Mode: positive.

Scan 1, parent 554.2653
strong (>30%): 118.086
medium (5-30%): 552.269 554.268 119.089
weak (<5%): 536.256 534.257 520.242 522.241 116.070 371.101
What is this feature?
Fragments with one fitting formula: 118.086 C5H12NO2+. Ranked ion formulas (unconfirmed): C30H37FN3O6+ 0.10. tR 917 s.

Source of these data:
Organism or sample type: Melophlus (sponge)
Sample metadata: extract: dichloromethane-methanol (1:1); setting: Guam; material: frozen sponge tissue; method: C18 reversed phase, positive ESI, Bruker ImpactII Qq-TOF
Study: Mass spec data for marine sponges of disparate phylogeny
Keywords: Marine sponge, Natural products
